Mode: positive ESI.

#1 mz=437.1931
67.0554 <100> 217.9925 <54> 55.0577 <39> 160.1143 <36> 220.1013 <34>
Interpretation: Best ion formula, uncertain: C24H30NaO6+. A better scan would help confirm this. Much of the strong signal is not assigned to this ion. Elutes at 13.2 min.

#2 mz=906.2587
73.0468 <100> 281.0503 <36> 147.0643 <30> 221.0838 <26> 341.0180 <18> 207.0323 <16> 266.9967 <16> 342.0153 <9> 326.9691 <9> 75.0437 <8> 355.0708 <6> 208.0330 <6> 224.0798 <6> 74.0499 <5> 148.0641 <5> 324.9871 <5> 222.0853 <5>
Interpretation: Reads as siloxane background ion. Elutes at 13.3 min.

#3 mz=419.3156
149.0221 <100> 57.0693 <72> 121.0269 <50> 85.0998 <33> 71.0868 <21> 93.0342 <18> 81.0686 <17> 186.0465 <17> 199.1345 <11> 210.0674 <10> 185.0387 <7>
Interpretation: Composition C26H43O4+; not identified further. A better scan would help confirm this. Elutes at 13.3 min.

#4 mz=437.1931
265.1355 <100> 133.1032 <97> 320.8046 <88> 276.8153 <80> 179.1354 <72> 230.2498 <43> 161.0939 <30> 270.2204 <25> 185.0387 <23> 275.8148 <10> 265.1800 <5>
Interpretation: Best ion formula, uncertain: C24H30NaO6+. A better scan would help confirm this. Much of the strong signal is not assigned to this ion. Elutes at 13.4 min.

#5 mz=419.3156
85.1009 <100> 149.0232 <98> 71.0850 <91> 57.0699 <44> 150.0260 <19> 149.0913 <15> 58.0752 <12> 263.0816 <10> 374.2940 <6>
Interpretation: Candidate ion formulas, none certain: C26H43O4+ (score 0.73, explains 65%). Top candidate: [M+H]+ of C26H42O4. Under C26H43O4+: assigned ions: 149.0232 C8H5O3+, 85.1009 C6H13+, 71.0850 C5H11+, 57.0699 C4H9+. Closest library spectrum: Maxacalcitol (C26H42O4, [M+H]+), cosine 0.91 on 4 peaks; too weak to name it. Elutes at 13.4 min.

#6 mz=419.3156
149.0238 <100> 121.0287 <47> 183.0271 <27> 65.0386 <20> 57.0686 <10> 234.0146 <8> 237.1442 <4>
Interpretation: Peaks explained: 149.0238 C8H5O3+, 121.0287 C7H5O2+, 65.0386 C5H5+. Ion C26H43O4+, likely [M+H]+ of C26H42O4; structure open. Class: Benzene and substituted derivatives. Elutes at 13.4 min.
Structure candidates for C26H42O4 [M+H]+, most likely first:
  Diisononyl phthalate, CC(C)CCCCCCOC(=O)c1ccccc1C(=O)OCCCCCCC(C)C, p=0.14
  Octyl decyl phthalate, CCCCCCCCCCOC(=O)c1ccccc1C(=O)OCCCCCCCC, p=0.10
  Dinonyl phthalate, CCCCCCCCCOC(=O)c1ccccc1C(=O)OCCCCCCCCC, p=0.04
  1-O-heptyl 2-O-undecyl benzene-1,2-dicarboxylate, CCCCCCCCCCCOC(=O)c1ccccc1C(=O)OCCCCCCC, p=0.04
  none of these, p=0.68

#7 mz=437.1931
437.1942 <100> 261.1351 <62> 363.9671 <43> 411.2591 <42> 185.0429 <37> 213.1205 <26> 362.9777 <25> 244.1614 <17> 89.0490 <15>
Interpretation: Best ion formula, uncertain: C24H30NaO6+. A better scan would help confirm this. Elutes at 13.7 min.

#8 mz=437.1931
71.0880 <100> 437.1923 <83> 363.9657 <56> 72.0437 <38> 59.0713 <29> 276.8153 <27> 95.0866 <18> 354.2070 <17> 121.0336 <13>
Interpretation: Best ion formula, uncertain: C24H30NaO6+. A better scan would help confirm this. Much of the strong signal is not assigned to this ion. Elutes at 13.9 min.

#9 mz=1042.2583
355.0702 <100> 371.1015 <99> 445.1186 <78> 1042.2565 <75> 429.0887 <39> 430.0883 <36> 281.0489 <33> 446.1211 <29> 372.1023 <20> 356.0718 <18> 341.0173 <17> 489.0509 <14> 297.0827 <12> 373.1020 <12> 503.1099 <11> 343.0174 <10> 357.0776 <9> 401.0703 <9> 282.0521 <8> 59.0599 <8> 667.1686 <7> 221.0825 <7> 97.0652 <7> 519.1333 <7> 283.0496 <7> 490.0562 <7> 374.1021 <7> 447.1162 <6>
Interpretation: Small ions: 97.0652 C6H9O+, 59.0599 C2H7N2+. No formula scored well. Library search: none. Elutes at 13.9 min.

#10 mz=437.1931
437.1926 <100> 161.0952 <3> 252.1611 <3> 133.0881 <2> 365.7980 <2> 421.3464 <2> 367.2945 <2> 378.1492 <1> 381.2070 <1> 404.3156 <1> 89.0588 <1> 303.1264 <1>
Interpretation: Best ion formula, uncertain: C24H30NaO6+. A better scan would help confirm this. Elutes at 13.9 min.

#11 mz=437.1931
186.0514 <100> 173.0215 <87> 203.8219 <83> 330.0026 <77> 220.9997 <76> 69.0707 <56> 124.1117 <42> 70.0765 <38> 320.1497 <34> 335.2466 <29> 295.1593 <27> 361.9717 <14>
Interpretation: Best ion formula, uncertain: C24H30NaO6+. A better scan would help confirm this. Much of the strong signal is not assigned to this ion. Elutes at 14.0 min.

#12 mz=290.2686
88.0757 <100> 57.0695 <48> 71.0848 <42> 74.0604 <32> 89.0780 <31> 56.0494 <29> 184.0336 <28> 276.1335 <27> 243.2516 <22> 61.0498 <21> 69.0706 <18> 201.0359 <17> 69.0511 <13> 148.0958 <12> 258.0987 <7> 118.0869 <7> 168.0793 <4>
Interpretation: Composition C16H36NO3+; not identified further. A better scan would help confirm this. Elutes at 14.0 min.

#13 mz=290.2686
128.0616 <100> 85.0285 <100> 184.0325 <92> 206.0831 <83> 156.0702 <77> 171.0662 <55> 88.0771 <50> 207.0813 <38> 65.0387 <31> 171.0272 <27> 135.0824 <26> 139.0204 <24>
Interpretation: Composition C16H36NO3+; not identified further. A better scan would help confirm this. Much of the strong signal is not assigned to this ion. Elutes at 14.0 min.

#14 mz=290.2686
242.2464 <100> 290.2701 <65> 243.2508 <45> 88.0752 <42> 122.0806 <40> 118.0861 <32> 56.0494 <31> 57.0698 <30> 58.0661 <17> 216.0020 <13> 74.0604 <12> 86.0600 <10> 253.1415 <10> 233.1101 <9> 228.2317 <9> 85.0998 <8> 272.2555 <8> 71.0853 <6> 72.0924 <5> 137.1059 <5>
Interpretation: Fragments: 242.2464 C15H32NO+, 122.0806 C4H12NO3+, 118.0861 C5H12NO2+, 88.0752 C4H10NO+. [M+H]+ of C16H35NO3; a weak lead is N,N-bis(2-hydroxyethyl)dodecan-1-amine oxide, CCCCCCCCCCCC[N+]([O-])(CCO)CCO or something close to it. Class: Organonitrogen compounds. Elutes at 14.0 min.
Structure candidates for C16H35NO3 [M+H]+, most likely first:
  N,N-bis(2-hydroxyethyl)dodecan-1-amine oxide, CCCCCCCCCCCC[N+]([O-])(CCO)CCO, p=0.44
  none of these, p=0.56

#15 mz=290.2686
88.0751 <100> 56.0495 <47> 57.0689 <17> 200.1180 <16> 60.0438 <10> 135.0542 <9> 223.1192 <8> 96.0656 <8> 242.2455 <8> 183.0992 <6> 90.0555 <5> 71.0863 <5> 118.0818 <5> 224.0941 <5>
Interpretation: Ion C16H36NO3+, likely [M+H]+ of C16H35NO3; structure open. Class: Organonitrogen compounds. A better scan would help confirm this. Elutes at 14.0 min.
Structure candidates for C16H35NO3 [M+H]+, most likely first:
  N,N-bis(2-hydroxyethyl)dodecan-1-amine oxide, CCCCCCCCCCCC[N+]([O-])(CCO)CCO, p=0.44
  none of these, p=0.56

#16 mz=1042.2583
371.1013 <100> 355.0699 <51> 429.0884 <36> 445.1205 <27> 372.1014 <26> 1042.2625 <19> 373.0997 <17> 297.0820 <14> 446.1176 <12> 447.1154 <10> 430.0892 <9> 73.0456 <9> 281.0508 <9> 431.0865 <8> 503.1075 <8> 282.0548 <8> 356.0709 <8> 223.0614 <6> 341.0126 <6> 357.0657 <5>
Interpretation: Reads as siloxane background ion. A better scan would help confirm this. Elutes at 14.0 min.

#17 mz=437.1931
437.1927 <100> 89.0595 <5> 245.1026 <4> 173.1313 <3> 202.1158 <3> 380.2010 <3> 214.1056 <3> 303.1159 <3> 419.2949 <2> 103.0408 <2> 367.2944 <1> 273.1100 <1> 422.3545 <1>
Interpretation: Best ion formula, uncertain: C24H30NaO6+. A better scan would help confirm this. Elutes at 14.1 min.

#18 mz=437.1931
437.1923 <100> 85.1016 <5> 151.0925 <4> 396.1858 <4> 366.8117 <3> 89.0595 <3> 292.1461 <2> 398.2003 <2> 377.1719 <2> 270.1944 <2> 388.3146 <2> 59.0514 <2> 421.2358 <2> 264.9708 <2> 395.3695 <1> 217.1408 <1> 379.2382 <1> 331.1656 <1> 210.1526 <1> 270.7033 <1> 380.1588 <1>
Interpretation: Precursor loses C2H4O2 to 377.1719. Best ion formula, uncertain: C24H30NaO6+. A better scan would help confirm this. Elutes at 14.1 min.

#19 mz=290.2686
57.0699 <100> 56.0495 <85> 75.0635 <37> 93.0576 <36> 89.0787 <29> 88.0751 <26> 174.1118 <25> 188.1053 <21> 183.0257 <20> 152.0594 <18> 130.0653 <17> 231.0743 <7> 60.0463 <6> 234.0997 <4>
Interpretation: Ion C16H36NO3+, likely [M+H]+ of C16H35NO3; structure open. Elutes at 14.1 min.

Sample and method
Sample origin: Tunicata
Acquired on: 6545 Q-TOF LC/MS
Study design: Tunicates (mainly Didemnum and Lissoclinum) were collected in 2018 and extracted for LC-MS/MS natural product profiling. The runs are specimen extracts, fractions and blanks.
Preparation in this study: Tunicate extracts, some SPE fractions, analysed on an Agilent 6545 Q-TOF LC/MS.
Method: Agilent 6545 Q-TOF LC/MS
Material: tunicate
Data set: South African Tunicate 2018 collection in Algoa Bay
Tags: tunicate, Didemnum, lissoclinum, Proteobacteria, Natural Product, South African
